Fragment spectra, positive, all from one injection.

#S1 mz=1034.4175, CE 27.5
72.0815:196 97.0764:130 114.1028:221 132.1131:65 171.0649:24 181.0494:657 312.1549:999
Low-mass fragments fit 132.1131 C5H14N3O+, 114.1028 C5H12N3+, 97.0764 C5H9N2+.

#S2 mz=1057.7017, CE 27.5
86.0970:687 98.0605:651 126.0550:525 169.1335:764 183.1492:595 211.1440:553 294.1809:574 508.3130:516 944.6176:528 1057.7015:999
Low-mass fragments fit 169.1335 C9H17N2O+, 126.0550 C6H8NO2+, 98.0605 C5H8NO+, 86.0970 C5H12N+. Often a marker: 86.0970 (leucine or isoleucine immonium); isomers are possible.

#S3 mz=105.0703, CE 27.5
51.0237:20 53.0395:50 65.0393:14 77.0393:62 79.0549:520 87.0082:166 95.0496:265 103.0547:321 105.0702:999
The ion is C8H9+.

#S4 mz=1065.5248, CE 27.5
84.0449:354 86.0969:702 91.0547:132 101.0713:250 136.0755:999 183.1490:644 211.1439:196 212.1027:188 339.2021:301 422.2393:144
Low-mass fragments fit 136.0755 C8H10NO+, 101.0713 C4H9N2O+, 91.0547 C7H7+, 86.0969 C5H12N+, 84.0449 C4H6NO+. Often a marker: 136.0755 (tyrosine immonium), 86.0969 (leucine or isoleucine immonium), 84.0449 (glutamate or glutamine fragment); isomers are possible.

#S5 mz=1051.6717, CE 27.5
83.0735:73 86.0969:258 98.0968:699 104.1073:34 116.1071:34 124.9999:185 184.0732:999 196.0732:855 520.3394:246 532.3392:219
Low-mass fragments fit 98.0968 C6H12N+, 86.0969 C5H12N+.

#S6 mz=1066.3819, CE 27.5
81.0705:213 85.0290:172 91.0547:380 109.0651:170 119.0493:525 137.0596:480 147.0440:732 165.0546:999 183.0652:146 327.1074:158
Low-mass fragments fit 109.0651 C7H9O+, 91.0547 C7H7+, 85.0290 C4H5O2+, 81.0705 C6H9+. Often a marker: 91.0547 (benzyl or tropylium); isomers are possible.

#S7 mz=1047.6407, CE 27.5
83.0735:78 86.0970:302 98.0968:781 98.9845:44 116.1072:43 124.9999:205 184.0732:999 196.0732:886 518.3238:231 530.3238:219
Low-mass fragments fit 98.0968 C6H12N+, 86.0970 C5H12N+.

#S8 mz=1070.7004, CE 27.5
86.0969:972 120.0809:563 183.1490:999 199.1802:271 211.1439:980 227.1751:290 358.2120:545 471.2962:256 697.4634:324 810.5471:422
Low-mass fragments fit 120.0809 C8H10N+, 86.0969 C5H12N+. Often a marker: 120.0809 (phenylalanine immonium), 86.0969 (leucine or isoleucine immonium); isomers are possible.

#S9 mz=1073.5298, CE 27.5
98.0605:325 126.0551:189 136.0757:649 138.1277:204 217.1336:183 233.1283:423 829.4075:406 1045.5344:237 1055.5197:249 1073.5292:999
Neutral losses: H2O to 1055.5197, CO to 1045.5344. Low-mass fragments fit 138.1277 C9H16N+, 136.0757 C8H10NO+, 126.0551 C6H8NO2+, 98.0605 C5H8NO+. Often a marker: 136.0757 (tyrosine immonium); isomers are possible.

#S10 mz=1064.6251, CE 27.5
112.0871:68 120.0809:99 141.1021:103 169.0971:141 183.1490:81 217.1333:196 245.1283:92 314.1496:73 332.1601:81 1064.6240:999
Low-mass fragments fit 169.0971 C8H13N2O2+, 141.1021 C7H13N2O+, 120.0809 C8H10N+, 112.0871 C5H10N3+. Often a marker: 120.0809 (phenylalanine immonium); isomers are possible.

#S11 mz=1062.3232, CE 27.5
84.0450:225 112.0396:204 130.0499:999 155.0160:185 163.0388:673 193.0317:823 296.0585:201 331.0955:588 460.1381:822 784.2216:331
Low-mass fragments fit 130.0499 C5H8NO3+, 112.0396 C5H6NO2+, 84.0450 C4H6NO+. Often a marker: 84.0450 (glutamate or glutamine fragment); isomers are possible.

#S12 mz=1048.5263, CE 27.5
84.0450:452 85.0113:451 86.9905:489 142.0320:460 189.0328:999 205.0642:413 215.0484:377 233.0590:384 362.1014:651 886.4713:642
Low-mass fragments fit 84.0450 C4H6NO+. Often a marker: 84.0450 (glutamate or glutamine fragment); isomers are possible.

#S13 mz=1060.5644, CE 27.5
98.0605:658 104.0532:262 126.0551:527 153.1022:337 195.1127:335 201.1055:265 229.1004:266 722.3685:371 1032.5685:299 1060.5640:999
Neutral losses: CO to 1032.5685. Low-mass fragments fit 153.1022 C8H13N2O+, 126.0551 C6H8NO2+, 98.0605 C5H8NO+.

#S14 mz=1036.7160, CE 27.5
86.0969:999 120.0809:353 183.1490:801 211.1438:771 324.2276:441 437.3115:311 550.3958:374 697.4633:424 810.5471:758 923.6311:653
Low-mass fragments fit 120.0809 C8H10N+, 86.0969 C5H12N+. Often a marker: 120.0809 (phenylalanine immonium), 86.0969 (leucine or isoleucine immonium); isomers are possible.

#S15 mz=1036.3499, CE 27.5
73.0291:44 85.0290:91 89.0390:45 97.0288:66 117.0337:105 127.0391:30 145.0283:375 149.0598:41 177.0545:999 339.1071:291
C44H62NO27+; most likely C44H58O27 as [M+NH4]+. No structure assigned. Likely class: Organooxygen compounds.
Peak assignments: 73.0291 C3H5O2+ | 85.0290 C4H5O2+ | 89.0390 C7H5+ | 97.0288 C5H5O2+ | 117.0337 C8H5O+ | 145.0283 C9H5O2+ | 149.0598 C9H9O2+ | 177.0545 C10H9O3+ | 339.1071 C16H19O8+

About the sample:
Species named by the depositors: Leonurus japonicus
Acquired on: Q Exactive
Title: Reference metabolome of Leonurus japonicus, several tissues, redundant spectra removed
